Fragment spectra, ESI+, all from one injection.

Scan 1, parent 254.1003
87.0430 <14> 105.0700 <4>[C8H9+] 129.0963 <4> 155.1087 <4> 172.0960 <90>[C8H14NO3+] 173.0988 <5> 186.1095 <5> 187.1170 <4> 194.0744 <9> 254.1007 <100>[C10H17NNaO5+ precursor]
Best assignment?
C10H17NNaO5+; most likely C10H17NO5 as [M+Na]+. No structure assigned. Class: Carboxylic acids and derivatives. A better scan would help confirm this. Retention 539 s.
Candidates for C10H17NO5 [M+Na]+, with the chance of each: 2-[acetyl(2-acetyloxyethyl)amino]ethyl acetate, CC(=O)OCCN(CCOC(C)=O)C(C)=O: 28% | CC(=O)OC1CN2CCC(O)C2C(O)C1O: 5% | (2-acetamido-3-acetyloxy-2-methylpropyl) acetate, CC(=O)NC(C)(COC(C)=O)COC(C)=O: 4% | CC(=O)OC1CCN2CC(O)C(O)C(O)C12: 3% | none of these: 60%

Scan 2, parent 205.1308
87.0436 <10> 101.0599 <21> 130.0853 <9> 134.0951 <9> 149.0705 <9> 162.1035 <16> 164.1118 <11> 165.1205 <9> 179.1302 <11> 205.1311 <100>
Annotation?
Unassigned. Retention 539 s.

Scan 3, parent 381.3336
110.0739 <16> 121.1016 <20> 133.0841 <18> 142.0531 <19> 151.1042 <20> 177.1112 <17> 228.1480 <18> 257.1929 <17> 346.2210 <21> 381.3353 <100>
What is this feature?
Ion formula probably C22H46NaO3+. This ion alone may not settle the call. Some main peaks are unassigned, so the spectrum may be mixed. Retention 541 s.

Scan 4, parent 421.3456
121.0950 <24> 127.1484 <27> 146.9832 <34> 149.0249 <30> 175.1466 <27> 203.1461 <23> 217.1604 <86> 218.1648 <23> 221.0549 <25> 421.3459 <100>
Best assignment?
Ion formula probably C30H45O+. A better scan would help confirm this. Some main peaks are unassigned, so the spectrum may be mixed. Retention 542 s.

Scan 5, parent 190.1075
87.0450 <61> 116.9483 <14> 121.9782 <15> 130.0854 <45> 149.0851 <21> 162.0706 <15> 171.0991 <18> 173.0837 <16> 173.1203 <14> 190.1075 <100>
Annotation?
Ion formula probably C8H16NO4+. Retention 542 s.

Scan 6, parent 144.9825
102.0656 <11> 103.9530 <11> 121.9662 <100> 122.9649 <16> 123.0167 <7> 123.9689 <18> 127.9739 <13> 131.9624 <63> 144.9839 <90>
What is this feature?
Reads as inorganic or metal-containing ion. Retention 543 s.

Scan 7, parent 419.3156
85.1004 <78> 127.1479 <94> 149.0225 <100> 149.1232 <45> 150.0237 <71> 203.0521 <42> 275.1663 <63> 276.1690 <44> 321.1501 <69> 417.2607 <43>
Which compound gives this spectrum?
Ion formula probably C26H43O4+. Some main peaks are unassigned, so the spectrum may be mixed. Retention 546 s.

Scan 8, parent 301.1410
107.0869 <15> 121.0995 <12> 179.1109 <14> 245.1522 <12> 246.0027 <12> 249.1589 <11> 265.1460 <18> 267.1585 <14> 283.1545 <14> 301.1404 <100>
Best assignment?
Ion formula probably C16H22NaO4+. A better scan would help confirm this. Retention 546 s.

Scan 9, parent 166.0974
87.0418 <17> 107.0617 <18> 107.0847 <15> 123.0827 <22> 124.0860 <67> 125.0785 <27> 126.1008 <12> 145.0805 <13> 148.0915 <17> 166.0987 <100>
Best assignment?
Composition C8H12N3O+; not identified further. A better scan would help confirm this. Retention 549 s.

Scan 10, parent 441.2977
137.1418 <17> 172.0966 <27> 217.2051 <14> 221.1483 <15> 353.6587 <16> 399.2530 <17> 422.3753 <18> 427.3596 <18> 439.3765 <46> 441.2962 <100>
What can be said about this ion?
Ion formula probably C26H42NaO4+. A better scan would help confirm this. Some main peaks are unassigned, so the spectrum may be mixed. Retention 549 s.

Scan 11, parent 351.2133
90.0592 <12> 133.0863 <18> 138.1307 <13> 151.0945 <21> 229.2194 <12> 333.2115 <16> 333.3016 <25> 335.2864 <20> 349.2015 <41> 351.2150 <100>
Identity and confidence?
Fragments with one fitting formula: 133.0863 C6H13O3+. Commonly read as 133.0863 (polyethylene glycol unit), though other structures fit. Retention 553 s.

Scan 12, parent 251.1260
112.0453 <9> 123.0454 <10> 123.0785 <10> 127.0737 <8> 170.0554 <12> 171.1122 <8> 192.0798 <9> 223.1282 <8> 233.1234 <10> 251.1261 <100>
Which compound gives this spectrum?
Ion formula probably C12H20NaO4+. Retention 555 s.

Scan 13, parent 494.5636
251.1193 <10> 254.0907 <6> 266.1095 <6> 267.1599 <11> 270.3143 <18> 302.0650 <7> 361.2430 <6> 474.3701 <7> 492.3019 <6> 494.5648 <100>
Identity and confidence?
Ion formula probably C34H72N+. A better scan would help confirm this. Retention 556 s.

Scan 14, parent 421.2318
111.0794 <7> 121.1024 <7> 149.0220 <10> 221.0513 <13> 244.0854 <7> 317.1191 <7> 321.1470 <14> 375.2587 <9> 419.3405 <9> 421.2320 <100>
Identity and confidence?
Ion formula probably C18H39NaO7P+. A better scan would help confirm this. Retention 557 s.

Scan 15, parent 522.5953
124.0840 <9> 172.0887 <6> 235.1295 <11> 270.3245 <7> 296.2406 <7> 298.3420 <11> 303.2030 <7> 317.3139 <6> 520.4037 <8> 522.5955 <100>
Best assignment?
Ion formula probably C36H76N+. A better scan would help confirm this. Retention 557 s.

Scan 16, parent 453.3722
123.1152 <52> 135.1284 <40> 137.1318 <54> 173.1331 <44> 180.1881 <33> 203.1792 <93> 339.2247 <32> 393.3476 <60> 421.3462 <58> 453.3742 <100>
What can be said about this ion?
Ion formula probably C31H49O2+. Some main peaks are unassigned, so the spectrum may be mixed. Retention 558 s.

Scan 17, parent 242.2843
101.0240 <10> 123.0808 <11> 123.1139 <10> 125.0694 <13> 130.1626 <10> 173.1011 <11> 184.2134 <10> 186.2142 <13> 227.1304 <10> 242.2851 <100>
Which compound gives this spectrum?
Ion formula probably C16H36N+. Retention 561 s.

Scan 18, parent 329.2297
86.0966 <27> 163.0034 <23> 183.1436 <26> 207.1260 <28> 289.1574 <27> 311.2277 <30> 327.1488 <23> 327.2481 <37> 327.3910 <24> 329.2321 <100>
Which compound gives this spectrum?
Fragments with one fitting formula: 86.0966 C5H12N+. Commonly read as 86.0966 (leucine or isoleucine immonium), though other structures fit. Retention 562 s.

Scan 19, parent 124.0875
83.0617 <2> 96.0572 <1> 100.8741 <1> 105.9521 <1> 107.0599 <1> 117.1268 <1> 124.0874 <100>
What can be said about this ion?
Composition C6H10N3+; not identified further. A better scan would help confirm this. Retention 567 s.

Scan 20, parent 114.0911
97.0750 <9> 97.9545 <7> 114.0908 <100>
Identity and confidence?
Composition C6H12NO+; not identified further. A better scan would help confirm this. Retention 567 s.

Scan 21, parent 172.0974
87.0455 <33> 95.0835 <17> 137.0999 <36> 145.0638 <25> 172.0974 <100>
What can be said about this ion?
Composition C8H14NO3+; not identified further. A better scan would help confirm this. Retention 569 s.

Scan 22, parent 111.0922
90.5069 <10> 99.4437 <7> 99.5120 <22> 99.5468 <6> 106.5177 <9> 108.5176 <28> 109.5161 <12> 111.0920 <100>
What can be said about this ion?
Ion formula probably C6H11N2+. A better scan would help confirm this. Retention 569 s.

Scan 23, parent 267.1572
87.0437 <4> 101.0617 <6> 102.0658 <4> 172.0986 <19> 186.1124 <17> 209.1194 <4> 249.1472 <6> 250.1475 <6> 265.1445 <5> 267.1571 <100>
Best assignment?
Mass differences fit H2O to 249.1472. Fragments with one fitting formula: 102.0658 C3H8N3O+, 87.0437 C4H7O2+. Retention 573 s.

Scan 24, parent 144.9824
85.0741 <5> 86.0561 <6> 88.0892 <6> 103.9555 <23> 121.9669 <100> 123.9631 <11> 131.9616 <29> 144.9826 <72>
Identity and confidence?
Reads as inorganic or metal-containing ion. Retention 578 s.

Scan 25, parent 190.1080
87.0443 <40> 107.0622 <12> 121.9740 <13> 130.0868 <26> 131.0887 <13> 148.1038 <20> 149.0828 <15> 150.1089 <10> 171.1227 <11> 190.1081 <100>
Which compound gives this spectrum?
Ion formula probably C8H16NO4+. Retention 580 s.

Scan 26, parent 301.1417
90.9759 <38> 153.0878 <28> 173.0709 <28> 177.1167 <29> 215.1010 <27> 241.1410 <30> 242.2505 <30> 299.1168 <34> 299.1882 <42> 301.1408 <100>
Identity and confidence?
Ion formula probably C16H22NaO4+. A better scan would help confirm this. Retention 580 s.

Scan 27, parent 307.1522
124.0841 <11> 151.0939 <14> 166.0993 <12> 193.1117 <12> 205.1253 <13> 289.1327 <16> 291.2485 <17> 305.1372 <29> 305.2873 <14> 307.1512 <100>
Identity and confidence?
Ion formula probably C15H24NaO5+. A better scan would help confirm this. Retention 581 s.

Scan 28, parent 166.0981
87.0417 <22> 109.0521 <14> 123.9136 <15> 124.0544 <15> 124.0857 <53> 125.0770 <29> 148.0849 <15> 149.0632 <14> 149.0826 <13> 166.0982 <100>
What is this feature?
Ion formula probably C8H12N3O+. A better scan would help confirm this. Retention 582 s.

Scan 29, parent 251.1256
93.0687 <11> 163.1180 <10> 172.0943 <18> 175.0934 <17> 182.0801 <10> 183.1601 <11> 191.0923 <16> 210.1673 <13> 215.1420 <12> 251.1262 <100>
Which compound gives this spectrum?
Ion formula probably C12H20NaO4+. A better scan would help confirm this. Retention 588 s.

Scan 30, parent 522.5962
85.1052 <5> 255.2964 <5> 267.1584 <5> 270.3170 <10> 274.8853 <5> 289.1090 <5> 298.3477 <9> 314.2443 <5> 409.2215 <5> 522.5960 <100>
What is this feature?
Ion formula probably C36H76N+. Retention 589 s.

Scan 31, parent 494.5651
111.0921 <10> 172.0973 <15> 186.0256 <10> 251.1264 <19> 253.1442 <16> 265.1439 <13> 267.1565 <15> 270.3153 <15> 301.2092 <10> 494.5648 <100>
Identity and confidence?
Ion formula probably C34H72N+. A better scan would help confirm this. Retention 590 s.

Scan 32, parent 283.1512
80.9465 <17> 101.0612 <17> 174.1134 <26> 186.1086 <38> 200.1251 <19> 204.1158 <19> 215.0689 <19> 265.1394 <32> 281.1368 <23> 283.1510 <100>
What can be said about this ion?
Mass differences fit H2O to 265.1394. Fragments with one fitting formula: 174.1134 C8H16NO3+. Retention 591 s.

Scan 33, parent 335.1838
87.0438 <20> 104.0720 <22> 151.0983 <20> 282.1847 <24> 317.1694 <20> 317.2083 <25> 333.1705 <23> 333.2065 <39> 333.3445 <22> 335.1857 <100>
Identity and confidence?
Ion formula probably C19H27O5+. The call may need more than this one scan. Some main peaks are unassigned, so the spectrum may be mixed. Retention 592 s.

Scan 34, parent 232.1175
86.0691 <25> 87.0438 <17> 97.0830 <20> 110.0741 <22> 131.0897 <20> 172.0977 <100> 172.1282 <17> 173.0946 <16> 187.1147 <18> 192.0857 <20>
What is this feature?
Ion formula probably C10H18NO5+. A better scan would help confirm this. Retention 593 s.

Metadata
Listed for the study as a whole: Homo sapiens, environmental samples
Mass spectrometer: maXis
Study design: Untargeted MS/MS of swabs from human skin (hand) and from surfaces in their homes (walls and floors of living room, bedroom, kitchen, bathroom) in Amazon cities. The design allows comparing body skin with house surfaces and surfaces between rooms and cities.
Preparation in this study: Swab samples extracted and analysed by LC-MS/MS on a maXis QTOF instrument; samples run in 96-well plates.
Material: house wall surface
Dataset: Amazon skin and environmental samples
